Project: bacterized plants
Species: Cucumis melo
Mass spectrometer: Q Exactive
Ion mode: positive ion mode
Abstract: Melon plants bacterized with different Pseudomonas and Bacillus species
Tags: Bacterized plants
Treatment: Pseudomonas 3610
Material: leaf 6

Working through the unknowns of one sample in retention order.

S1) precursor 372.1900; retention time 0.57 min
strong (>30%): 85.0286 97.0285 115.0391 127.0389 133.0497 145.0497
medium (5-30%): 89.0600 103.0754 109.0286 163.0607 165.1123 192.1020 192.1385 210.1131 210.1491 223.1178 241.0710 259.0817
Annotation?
Small ions: 133.0497 C5H9O4+, 127.0389 C6H7O3+, 115.0391 C5H7O3+, 109.0286 C6H5O2+, 103.0754 C5H11O2+, 97.0285 C5H5O2+, 89.0600 C4H9O2+, 85.0286 C4H5O2+. No confident formula. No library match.

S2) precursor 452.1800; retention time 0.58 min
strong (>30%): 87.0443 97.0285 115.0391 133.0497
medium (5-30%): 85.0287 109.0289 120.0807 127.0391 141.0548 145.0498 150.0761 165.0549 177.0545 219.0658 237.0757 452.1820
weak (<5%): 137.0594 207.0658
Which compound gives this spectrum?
Small ions: 145.0498 C6H9O4+, 141.0548 C7H9O3+, 133.0497 C5H9O4+, 127.0391 C6H7O3+, 120.0807 C8H10N+, 115.0391 C5H7O3+, 109.0289 C6H5O2+, 97.0285 C5H5O2+, 87.0443 C4H7O2+, 85.0287 C4H5O2+. Candidate ion formulas, none certain: C22H27N3NaO6+ 0.14. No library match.

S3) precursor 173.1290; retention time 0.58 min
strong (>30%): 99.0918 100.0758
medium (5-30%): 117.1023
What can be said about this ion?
Tentatively N-[2-(propanoylamino)ethyl]propanamide, CCC(=O)NCCNC(=O)CC (C8H16N2O2, [M+H]+). Confidence 0.53.
Ranked candidates for C8H16N2O2 [M+H]+: N-[2-(propanoylamino)ethyl]propanamide, CCC(=O)NCCNC(=O)CC: 0.53 | none of these: 0.47
Peak formulas, by exact mass: 99.0918: C5H11N2+ (loss of C3H6O2) | 100.0758: C5H10NO+ (loss of C3H7NO) | 117.1023: C5H13N2O+ (loss of C3H4O)

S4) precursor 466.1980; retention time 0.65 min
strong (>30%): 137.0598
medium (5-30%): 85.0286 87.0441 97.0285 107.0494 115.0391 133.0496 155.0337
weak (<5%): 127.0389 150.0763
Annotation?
Small ions: 115.0391 C5H7O3+, 107.0494 C7H7O+, 97.0285 C5H5O2+, 87.0441 C4H7O2+, 85.0286 C4H5O2+. No confident formula. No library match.

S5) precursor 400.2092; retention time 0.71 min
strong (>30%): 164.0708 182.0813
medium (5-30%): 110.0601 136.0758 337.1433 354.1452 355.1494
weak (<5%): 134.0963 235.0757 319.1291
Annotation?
Small ions: 136.0758 C8H10NO+, 110.0601 C6H8NO+. No confident formula. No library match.

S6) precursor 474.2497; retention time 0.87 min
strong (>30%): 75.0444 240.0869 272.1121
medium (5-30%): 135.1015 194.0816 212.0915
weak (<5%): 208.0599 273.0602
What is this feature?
Candidate ion formulas, none certain: C26H36NO7+ 0.85. Under C26H36NO7+: peaks explained: 272.1121 C12H18NO6+, 240.0869 C11H14NO5+, 212.0915 C10H14NO4+, 208.0599 C10H10NO4+, 194.0816 C10H12NO3+, 135.1015 C6H15O3+, 75.0444 C3H7O2+. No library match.

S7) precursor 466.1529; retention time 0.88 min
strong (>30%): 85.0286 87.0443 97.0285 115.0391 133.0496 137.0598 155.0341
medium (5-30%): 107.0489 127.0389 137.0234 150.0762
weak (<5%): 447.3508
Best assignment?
Small ions: 155.0341 C7H7O4+, 150.0762 C5H12NO4+, 127.0389 C6H7O3+, 115.0391 C5H7O3+, 97.0285 C5H5O2+, 87.0443 C4H7O2+, 85.0286 C4H5O2+. Candidate ion formulas, none certain: C16H29NNaO13+ 0.23; C22H28NO8S+ 0.15. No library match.

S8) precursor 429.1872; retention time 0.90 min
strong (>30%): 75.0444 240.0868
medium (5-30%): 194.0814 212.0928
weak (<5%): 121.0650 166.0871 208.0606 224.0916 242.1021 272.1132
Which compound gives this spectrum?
Candidate ion formulas, none certain: C19H29N2O9+ 0.73. Under C19H29N2O9+: fragments: 272.1132 C12H18NO6+, 242.1021 C11H16NO5+, 240.0868 C11H14NO5+, 224.0916 C11H14NO4+, 212.0928 C10H14NO4+, 208.0606 C10H10NO4+, 194.0814 C10H12NO3+, 166.0871 C9H12NO2+, 121.0650 C8H9O+, 75.0444 C3H7O2+. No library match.
